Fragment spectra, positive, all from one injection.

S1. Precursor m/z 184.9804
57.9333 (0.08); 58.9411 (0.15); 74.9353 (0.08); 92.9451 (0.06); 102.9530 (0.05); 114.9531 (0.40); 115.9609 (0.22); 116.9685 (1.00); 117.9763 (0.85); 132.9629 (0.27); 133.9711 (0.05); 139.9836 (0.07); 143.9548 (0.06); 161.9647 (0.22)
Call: Likely inorganic or metal-containing ion. Estimated probability 0.80. tR 329 s.

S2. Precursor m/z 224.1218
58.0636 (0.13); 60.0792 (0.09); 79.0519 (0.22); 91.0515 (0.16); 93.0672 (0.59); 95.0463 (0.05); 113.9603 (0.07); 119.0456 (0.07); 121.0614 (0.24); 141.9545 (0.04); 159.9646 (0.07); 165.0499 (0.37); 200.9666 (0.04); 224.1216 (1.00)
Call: By mass alone: 60.0792 C3H10N+, 58.0636 C3H8N+. tR 333 s.

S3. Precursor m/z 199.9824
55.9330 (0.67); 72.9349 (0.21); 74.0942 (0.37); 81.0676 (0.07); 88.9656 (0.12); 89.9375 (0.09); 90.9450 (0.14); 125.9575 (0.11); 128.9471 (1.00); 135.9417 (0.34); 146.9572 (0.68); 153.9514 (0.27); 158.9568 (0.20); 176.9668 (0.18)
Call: Likely inorganic or metal-containing ion. Estimated probability 0.80. tR 324 s.

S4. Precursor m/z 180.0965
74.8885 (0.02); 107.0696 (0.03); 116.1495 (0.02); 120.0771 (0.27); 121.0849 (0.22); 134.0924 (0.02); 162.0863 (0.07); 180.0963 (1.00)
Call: Neutral losses: H2O to 162.0863. Tentative formulas, best first: C5H14N3O4+ 0.71. The first would be C5H13N3O4 as [M+H]+. Under C5H14N3O4+: assigned ions: 162.0863 C5H12N3O3+, 134.0924 C4H12N3O2+, 120.0771 C3H10N3O2+, 107.0696 C4H11O3+. tR 318 s.

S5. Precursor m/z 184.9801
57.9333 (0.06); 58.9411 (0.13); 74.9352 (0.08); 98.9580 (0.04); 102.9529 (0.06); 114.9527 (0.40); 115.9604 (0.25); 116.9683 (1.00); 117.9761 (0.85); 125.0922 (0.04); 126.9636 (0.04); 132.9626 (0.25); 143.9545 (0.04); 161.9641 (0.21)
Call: Likely inorganic or metal-containing ion. Estimated probability 0.80. tR 315 s.

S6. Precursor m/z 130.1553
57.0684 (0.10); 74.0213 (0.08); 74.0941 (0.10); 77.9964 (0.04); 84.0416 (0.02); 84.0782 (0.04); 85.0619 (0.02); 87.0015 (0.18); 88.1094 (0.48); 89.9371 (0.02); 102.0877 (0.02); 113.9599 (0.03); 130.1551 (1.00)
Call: Neutral losses: C3H6 to 88.1094. tR 316 s.

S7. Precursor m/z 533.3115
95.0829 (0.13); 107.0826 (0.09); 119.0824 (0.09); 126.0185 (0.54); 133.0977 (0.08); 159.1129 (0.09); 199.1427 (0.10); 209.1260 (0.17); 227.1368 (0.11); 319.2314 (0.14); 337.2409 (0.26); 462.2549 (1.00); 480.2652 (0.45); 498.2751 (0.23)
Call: Neutral losses: H2O + NH3 to 498.2751. Tentative formulas, best first: C31H41N4O4+ 0.25. tR 338 s.

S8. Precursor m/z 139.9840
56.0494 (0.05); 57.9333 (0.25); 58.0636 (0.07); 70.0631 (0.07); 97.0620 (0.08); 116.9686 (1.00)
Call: Likely inorganic or metal-containing ion. Estimated probability 0.80. tR 333 s.

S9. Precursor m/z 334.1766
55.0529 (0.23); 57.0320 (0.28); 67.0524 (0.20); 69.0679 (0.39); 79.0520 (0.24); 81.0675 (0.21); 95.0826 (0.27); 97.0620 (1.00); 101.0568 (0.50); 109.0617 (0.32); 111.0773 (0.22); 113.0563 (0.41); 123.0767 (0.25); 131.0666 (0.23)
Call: By mass alone: 57.0320 C3H5O+, 55.0529 C4H7+. tR 327 s.

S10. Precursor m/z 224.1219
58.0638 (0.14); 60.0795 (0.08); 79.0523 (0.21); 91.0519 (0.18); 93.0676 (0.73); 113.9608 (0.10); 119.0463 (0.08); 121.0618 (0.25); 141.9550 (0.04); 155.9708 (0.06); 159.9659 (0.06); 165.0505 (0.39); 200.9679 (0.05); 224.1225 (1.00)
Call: By mass alone: 60.0795 C3H10N+, 58.0638 C3H8N+. tR 336 s.

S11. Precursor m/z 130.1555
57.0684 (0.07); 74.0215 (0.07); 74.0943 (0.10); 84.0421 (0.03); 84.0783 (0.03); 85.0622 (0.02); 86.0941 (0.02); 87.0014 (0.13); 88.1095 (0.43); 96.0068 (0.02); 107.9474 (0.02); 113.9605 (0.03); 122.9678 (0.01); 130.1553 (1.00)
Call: Neutral losses: C3H6 to 88.1095. tR 323 s.

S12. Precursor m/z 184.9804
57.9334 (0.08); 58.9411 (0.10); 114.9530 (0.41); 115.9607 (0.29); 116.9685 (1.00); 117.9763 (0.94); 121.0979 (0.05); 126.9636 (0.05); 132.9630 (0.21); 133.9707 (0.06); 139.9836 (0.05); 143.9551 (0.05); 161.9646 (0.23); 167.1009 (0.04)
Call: Likely inorganic or metal-containing ion. Estimated probability 0.80. tR 326 s.

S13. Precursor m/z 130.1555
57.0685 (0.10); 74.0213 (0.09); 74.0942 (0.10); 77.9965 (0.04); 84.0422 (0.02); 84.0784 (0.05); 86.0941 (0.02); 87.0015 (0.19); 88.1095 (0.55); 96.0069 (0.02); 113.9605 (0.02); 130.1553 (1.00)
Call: Neutral losses: C3H6 to 88.1095. tR 328 s.

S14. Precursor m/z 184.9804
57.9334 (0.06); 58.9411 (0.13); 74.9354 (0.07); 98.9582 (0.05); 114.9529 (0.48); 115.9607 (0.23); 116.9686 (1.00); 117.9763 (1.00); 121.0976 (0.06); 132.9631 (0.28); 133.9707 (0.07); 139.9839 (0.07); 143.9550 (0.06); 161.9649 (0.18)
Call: Likely inorganic or metal-containing ion. Estimated probability 0.80. tR 334 s.

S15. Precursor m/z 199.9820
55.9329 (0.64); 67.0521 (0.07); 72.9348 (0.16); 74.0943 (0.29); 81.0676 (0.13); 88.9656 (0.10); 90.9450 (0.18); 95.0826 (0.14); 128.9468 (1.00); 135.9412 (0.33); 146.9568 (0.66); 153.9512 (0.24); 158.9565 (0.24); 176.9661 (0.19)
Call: Likely inorganic or metal-containing ion. Estimated probability 0.80. tR 319 s.

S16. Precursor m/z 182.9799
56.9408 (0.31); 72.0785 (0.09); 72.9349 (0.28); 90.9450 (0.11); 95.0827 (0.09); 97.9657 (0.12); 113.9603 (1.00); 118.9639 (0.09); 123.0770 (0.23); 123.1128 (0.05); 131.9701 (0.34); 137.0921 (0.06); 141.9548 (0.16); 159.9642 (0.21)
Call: Likely inorganic or metal-containing ion. Estimated probability 0.80. tR 320 s.

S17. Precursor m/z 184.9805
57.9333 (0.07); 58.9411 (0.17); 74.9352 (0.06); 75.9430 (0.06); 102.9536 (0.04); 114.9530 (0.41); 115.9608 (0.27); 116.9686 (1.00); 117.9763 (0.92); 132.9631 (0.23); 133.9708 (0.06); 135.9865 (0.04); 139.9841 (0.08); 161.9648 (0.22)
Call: Likely inorganic or metal-containing ion. Estimated probability 0.80. tR 322 s.

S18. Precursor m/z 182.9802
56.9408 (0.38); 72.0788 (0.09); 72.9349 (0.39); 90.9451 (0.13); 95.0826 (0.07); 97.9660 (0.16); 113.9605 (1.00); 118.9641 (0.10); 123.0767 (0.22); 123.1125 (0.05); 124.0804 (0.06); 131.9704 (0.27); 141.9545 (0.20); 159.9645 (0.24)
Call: Likely inorganic or metal-containing ion. Estimated probability 0.80. tR 324 s.

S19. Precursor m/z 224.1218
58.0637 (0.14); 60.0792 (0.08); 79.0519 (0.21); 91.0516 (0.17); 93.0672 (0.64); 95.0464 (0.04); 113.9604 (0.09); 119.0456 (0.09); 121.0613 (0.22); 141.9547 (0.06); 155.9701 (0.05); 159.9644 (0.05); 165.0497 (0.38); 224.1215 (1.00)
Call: Neutral losses: C3H9N to 165.0497. By mass alone: 60.0792 C3H10N+, 58.0637 C3H8N+. tR 329 s.

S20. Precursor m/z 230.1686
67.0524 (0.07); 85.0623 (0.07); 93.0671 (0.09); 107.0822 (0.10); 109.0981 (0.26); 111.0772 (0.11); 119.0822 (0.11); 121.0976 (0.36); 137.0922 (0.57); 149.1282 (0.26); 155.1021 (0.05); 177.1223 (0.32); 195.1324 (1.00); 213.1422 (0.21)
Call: Neutral losses: NH3 to 213.1422, H2O + NH3 to 195.1324. tR 328 s.

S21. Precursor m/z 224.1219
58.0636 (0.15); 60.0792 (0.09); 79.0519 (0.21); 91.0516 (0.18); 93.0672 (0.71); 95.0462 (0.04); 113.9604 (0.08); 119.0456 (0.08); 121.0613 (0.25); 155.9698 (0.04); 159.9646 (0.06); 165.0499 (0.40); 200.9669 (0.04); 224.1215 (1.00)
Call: Neutral losses: C3H9N to 165.0499. By mass alone: 60.0792 C3H10N+, 58.0636 C3H8N+. tR 322 s.

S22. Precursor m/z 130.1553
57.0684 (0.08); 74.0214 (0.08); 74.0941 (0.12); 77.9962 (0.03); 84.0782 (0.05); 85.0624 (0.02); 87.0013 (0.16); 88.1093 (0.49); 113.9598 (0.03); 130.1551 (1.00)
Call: Neutral losses: C3H6 to 88.1093. tR 320 s.

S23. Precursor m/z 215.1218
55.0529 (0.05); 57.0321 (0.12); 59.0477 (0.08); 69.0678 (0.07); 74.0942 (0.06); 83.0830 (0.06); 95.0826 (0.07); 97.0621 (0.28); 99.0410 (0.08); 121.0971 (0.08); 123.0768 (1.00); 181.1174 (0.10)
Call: By mass alone: 59.0477 C3H7O+, 57.0321 C3H5O+, 55.0529 C4H7+. tR 326 s.

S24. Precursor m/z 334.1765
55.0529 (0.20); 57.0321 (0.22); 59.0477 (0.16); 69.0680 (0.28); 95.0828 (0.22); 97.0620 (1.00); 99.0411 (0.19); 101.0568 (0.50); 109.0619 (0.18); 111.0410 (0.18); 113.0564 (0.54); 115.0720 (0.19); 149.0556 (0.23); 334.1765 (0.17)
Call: By mass alone: 59.0477 C3H7O+, 57.0321 C3H5O+, 55.0529 C4H7+. tR 334 s.

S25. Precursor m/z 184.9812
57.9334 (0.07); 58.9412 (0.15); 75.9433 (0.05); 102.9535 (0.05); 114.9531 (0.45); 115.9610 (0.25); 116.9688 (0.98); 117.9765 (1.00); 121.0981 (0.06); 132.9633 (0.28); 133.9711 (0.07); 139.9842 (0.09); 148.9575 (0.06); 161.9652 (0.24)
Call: Likely inorganic or metal-containing ion. Estimated probability 0.80. tR 337 s.

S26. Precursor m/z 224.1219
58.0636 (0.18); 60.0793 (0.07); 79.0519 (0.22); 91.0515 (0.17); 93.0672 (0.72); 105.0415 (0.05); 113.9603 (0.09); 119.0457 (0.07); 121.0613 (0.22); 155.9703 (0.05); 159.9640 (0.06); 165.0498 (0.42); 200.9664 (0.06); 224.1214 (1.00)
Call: Neutral losses: C3H9N to 165.0498. By mass alone: 60.0793 C3H10N+, 58.0636 C3H8N+. tR 325 s.

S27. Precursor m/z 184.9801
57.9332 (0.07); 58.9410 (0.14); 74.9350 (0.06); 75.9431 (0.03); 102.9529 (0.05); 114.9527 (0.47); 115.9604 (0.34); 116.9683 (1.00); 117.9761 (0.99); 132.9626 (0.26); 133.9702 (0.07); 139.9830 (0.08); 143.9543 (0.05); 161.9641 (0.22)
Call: Likely inorganic or metal-containing ion. Estimated probability 0.80. tR 318 s.

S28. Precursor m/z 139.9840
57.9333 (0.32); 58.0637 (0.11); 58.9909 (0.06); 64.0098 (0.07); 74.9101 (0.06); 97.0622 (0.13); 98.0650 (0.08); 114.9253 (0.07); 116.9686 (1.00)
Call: Likely inorganic or metal-containing ion. A better scan would help confirm this. Estimated probability 0.78. tR 329 s.

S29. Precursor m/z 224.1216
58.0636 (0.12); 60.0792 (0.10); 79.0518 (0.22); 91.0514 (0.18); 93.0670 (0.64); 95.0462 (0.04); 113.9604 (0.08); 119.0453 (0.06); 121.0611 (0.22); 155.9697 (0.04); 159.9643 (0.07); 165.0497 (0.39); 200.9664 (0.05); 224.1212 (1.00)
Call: By mass alone: 60.0792 C3H10N+, 58.0636 C3H8N+. tR 318 s.

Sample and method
Species: Mus musculus
Instrument: Q Exactive
Study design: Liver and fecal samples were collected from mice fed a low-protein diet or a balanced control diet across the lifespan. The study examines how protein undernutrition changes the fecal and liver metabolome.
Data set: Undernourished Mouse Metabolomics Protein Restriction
